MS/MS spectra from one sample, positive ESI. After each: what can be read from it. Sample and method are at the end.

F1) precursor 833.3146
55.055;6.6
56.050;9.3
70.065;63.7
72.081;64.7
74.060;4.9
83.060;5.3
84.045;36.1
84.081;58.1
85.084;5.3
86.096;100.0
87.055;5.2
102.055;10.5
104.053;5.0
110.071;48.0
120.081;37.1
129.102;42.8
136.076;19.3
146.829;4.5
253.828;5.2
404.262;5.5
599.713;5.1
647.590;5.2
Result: Low-mass fragments fit 136.076 C8H10NO+, 129.102 C6H13N2O+, 120.081 C8H10N+, 110.071 C5H8N3+, 102.055 C4H8NO2+, 87.055 C3H7N2O+, 86.096 C5H12N+, 84.081 C5H10N+, 84.045 C4H6NO+, 83.060 C4H7N2+, 72.081 C4H10N+, 70.065 C4H8N+, 56.050 C3H6N+, 55.055 C4H7+. RT 4.4 min.

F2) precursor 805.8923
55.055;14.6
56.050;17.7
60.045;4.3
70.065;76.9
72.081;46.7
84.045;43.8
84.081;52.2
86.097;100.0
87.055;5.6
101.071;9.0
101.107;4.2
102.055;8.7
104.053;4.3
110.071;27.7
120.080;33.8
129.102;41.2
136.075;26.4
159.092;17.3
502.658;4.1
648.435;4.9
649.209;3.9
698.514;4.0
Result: Low-mass fragments fit 159.092 C10H11N2+, 136.075 C8H10NO+, 129.102 C6H13N2O+, 120.080 C8H10N+, 110.071 C5H8N3+, 102.055 C4H8NO2+, 101.071 C4H9N2O+, 87.055 C3H7N2O+, 86.097 C5H12N+, 84.081 C5H10N+, 84.045 C4H6NO+, 72.081 C4H10N+, 70.065 C4H8N+, 56.050 C3H6N+, 55.055 C4H7+. RT 4.6 min.

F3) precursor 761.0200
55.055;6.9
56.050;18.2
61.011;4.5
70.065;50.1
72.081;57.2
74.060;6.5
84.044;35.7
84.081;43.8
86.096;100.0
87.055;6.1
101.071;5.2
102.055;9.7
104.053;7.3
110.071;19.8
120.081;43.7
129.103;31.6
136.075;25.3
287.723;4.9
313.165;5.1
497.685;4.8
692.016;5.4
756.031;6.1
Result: Low-mass fragments fit 136.075 C8H10NO+, 129.103 C6H13N2O+, 120.081 C8H10N+, 110.071 C5H8N3+, 102.055 C4H8NO2+, 101.071 C4H9N2O+, 87.055 C3H7N2O+, 86.096 C5H12N+, 84.081 C5H10N+, 84.044 C4H6NO+, 74.060 C3H8NO+, 72.081 C4H10N+, 70.065 C4H8N+, 56.050 C3H6N+, 55.055 C4H7+. RT 4.7 min.

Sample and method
Sample origin: Mus musculus
Acquired on: Q Exactive
Extract: methanol-water (1:1)
Sex: female
Method: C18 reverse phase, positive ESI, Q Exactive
Material: uterus
Study: ABX 3D Mouse Plates 17-21
Keywords: Antibiotics, mouse models
